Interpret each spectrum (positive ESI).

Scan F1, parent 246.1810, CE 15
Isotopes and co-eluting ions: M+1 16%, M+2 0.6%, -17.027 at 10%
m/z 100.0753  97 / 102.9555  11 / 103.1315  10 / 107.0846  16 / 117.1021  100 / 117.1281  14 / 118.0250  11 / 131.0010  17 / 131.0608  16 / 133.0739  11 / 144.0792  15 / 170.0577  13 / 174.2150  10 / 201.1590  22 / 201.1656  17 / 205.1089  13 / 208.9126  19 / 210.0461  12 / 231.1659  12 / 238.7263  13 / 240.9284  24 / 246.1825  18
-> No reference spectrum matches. Ranked ion formulas (unconfirmed): C11H24N3O3+ (score 0.09, explains 44%). Fragments with one fitting formula: 117.1281 C7H17O+, 117.1021 C5H13N2O+. Observed at 6.4 min.

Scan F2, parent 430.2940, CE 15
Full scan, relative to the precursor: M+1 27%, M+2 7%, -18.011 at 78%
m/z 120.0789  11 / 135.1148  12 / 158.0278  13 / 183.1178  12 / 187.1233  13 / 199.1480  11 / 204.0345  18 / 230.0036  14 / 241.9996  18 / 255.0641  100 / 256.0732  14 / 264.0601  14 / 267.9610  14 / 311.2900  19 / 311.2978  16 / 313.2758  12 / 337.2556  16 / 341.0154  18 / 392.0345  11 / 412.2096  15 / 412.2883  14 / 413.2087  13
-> Tentative composition C26H40NO4+. Some main peaks are unassigned, so the spectrum may be mixed. Observed at 6.6 min.

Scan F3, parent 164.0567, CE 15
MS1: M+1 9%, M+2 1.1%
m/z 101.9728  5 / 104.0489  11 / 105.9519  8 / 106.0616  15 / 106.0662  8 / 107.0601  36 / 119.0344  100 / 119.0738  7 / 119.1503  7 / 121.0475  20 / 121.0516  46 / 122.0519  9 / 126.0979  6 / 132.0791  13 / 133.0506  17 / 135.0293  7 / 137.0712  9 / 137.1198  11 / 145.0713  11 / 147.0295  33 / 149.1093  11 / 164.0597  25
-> Tentatively Pterin, Nc1nc(O)c2nccnc2n1 or a related isomer (C6H5N5O, [M+H]+). Observed at 6.1 min.
Ranked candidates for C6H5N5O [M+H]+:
Pterin, Nc1nc(O)c2nccnc2n1: 47%
something else: 53%
Fragment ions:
119.0344 C5H3N4+ loss of CH3NO
121.0516 C5H5N4+ loss of HNCO
135.0293 C5H3N4O+ loss of CH3N

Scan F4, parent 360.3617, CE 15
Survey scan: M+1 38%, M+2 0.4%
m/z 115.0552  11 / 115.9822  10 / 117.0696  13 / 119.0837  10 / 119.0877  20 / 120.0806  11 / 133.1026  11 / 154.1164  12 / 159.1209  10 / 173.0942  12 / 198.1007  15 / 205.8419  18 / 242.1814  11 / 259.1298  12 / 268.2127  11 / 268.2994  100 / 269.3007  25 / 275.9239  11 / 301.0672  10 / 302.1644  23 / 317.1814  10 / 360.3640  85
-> Tentatively Cetalkonium, CCCCCCCCCCCCCCCC[N+](C)(C)Cc1ccccc1 or a related isomer (C25H46N, [M]+). Observed at 6.0 min.

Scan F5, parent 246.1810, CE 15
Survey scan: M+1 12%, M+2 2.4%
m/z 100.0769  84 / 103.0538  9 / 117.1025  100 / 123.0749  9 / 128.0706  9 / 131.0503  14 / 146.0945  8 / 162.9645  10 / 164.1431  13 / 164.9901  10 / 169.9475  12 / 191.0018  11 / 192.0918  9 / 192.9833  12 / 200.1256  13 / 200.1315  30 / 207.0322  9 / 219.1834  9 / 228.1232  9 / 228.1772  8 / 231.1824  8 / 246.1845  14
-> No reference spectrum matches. No confident formula. Fragments with one fitting formula: 164.1431 C11H18N+, 117.1025 C5H13N2O+. Observed at 7.1 min.

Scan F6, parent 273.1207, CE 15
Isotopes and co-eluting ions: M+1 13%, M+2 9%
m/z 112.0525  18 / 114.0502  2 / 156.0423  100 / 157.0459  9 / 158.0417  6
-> Tentative composition C10H22KN2O4+. This ion alone may not settle the call. Observed at 7.4 min.
Fragment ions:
112.0525 C4H11KN+
156.0423 C5H11KNO2+

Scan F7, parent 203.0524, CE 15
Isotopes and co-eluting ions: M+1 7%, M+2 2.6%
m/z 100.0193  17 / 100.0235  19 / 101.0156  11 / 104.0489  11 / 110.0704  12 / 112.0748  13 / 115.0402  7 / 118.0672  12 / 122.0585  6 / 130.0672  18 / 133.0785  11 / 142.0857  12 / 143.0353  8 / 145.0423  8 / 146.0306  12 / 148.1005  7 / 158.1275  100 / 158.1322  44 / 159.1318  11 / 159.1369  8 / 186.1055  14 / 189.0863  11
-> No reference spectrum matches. No confident formula. Observed at 8.8 min.

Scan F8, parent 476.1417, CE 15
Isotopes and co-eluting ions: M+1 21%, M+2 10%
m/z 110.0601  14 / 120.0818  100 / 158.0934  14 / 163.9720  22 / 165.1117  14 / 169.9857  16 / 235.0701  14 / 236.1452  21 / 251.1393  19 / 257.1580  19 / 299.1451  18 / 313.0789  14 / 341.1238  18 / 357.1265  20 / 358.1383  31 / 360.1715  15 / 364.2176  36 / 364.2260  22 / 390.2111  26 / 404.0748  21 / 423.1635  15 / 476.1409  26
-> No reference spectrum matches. No confident formula. Fragments with one fitting formula: 120.0818 C8H10N+. Possible markers: 120.0818 (phenylalanine immonium). Observed at 8.7 min.

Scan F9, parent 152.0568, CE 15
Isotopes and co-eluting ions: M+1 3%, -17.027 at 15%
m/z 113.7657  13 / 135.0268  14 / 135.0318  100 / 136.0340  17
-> Ion formula C5H6N5O+; adduct and structure open. A better scan would help confirm this. Observed at 7.6 min.

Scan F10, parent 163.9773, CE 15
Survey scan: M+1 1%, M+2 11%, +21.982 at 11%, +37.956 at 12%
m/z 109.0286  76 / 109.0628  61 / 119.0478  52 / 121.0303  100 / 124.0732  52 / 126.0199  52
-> Tentative composition C2H7KNO3S+. This ion alone may not settle the call. Some main peaks are unassigned, so the spectrum may be mixed. Observed at 8.5 min.

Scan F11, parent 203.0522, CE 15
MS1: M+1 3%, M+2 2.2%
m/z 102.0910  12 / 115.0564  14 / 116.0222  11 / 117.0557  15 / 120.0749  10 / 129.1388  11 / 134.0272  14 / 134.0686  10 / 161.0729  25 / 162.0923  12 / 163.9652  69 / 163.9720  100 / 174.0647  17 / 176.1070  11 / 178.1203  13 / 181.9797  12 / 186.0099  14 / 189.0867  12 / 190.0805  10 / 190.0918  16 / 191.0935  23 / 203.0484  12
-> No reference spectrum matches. No confident formula. Observed at 8.0 min.

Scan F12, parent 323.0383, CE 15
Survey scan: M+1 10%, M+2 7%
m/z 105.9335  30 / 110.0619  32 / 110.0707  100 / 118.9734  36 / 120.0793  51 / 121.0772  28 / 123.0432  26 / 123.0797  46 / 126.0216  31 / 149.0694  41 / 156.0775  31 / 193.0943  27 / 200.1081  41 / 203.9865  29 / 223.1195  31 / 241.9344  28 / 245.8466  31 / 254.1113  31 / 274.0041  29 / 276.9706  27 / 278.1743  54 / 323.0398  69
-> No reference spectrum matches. No confident formula. Fragments with one fitting formula: 110.0707 C5H8N3+. Possible markers: 110.0707 (histidine immonium). Observed at 8.6 min.

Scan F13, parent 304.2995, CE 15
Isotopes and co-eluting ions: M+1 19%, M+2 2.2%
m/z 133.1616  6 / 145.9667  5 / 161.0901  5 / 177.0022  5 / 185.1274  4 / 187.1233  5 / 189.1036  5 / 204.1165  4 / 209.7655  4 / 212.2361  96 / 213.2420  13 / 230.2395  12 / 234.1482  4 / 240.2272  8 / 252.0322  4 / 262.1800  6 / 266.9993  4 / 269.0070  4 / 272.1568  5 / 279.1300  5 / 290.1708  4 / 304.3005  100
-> Tentative composition C21H38N+. Observed at 6.1 min.

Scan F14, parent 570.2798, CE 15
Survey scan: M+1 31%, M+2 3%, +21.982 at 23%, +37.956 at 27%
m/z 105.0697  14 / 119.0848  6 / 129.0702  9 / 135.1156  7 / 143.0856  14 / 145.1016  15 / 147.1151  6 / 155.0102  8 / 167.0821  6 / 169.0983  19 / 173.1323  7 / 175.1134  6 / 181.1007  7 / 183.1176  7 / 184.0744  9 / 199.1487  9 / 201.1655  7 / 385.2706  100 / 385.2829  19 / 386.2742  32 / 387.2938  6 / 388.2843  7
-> Tentative composition C28H45NO9P+. Observed at 6.0 min.

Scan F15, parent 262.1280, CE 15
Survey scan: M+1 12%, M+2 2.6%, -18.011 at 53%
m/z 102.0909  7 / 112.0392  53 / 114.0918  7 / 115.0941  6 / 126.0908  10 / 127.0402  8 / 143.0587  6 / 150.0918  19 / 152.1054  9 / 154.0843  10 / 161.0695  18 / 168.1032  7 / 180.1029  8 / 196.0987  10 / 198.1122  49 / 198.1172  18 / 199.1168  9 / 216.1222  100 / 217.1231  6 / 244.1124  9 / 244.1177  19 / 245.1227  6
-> C11H20NO6+; most likely C11H19NO6 as [M+H]+. No structure assigned. Observed at 8.8 min.
Fragment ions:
102.0909 C5H12NO+
112.0392 C5H6NO2+
114.0918 C6H12NO+
126.0908 C7H12NO+
150.0918 C9H12NO+
180.1029 C10H14NO2+ loss of CH6O4
198.1122 C10H16NO3+ loss of CH2O2 + H2O
216.1222 C10H18NO4+ loss of CH2O2
244.1177 C11H18NO5+ loss of H2O

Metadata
Acquired on: Waters SYNAPT G2-S
